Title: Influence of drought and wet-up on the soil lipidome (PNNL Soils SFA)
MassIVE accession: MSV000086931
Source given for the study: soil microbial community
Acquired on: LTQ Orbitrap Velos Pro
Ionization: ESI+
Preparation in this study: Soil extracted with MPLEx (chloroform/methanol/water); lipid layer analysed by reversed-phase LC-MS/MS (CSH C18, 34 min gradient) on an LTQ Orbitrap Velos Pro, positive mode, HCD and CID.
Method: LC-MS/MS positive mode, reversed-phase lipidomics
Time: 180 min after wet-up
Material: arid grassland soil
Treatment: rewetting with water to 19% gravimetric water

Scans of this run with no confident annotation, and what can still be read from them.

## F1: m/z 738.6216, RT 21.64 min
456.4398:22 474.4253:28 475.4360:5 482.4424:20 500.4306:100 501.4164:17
Probably HexCer 38:1;O2, C44H85NO8, as [M+H-H2O]+.

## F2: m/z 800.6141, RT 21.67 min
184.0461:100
Tentative composition C45H87NO8P+.

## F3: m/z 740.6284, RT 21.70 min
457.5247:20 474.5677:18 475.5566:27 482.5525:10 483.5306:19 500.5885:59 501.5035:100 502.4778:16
Tentative composition C44H84NO7+. The selected precursor is its M+2 isotope peak.

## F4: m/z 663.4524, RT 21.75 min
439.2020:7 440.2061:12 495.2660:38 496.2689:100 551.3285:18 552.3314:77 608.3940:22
The ion is C42H64O4P+.

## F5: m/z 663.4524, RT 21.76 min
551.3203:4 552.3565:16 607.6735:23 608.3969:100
Likely formula C42H63O4P ([M+H]+, ion C42H64O4P+).
Possible structures for C42H63O4P [M+H]+ (probability): Tris(2,4-di-tert-butylphenyl)phosphate, CC(C)(C)c1ccc(OP(=O)(Oc2ccc(C(C)(C)C)cc2C(C)(C)C)Oc2ccc(C(C)(C)C)cc2C(C)(C)C)c(C(C)(C)C)c1: 0.28 | something else: 0.72

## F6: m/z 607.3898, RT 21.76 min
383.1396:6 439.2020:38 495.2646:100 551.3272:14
Likely formula C38H55O4P ([M+H]+, ion C38H56O4P+).
Possible structures for C38H55O4P [M+H]+ (probability): CC(C)(C)c1ccc(OP(=O)(Oc2ccc(C(C)(C)C)cc2C(C)(C)C)Oc2ccc(C(C)(C)C)cc2C(C)(C)C)cc1 (in silico): 0.16 | (2-tert-butylphenyl) bis(2,4-ditert-butylphenyl) phosphate, CC(C)(C)c1ccc(OP(=O)(Oc2ccccc2C(C)(C)C)Oc2ccc(C(C)(C)C)cc2C(C)(C)C)c(C(C)(C)C)c1: 0.04 | something else: 0.80

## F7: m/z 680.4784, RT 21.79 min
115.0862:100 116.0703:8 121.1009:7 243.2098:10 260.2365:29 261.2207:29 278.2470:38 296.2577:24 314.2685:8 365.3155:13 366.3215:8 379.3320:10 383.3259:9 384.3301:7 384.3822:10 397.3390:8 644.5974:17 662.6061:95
Tentative composition C42H67NO4P+. This ion alone may not settle the call.

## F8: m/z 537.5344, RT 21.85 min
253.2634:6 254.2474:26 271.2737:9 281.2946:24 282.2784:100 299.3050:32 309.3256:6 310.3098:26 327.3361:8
[M+H]+ of C34H68N2O2; a weak lead is N-[2-(hexadecanoylamino)ethyl]hexadecanamide, CCCCCCCCCCCCCCCC(=O)NCCNC(=O)CCCCCCCCCCCCCCC or something close to it.
Possible structures for C34H68N2O2 [M+H]+ (probability): N-[2-(hexadecanoylamino)ethyl]hexadecanamide, CCCCCCCCCCCCCCCC(=O)NCCNC(=O)CCCCCCCCCCCCCCC: 0.57 | CCCCCCCCCCCCCCCCCC(=O)NCCNC(=O)CCCCCCCCCCCCC (in silico): 0.04 | something else: 0.39
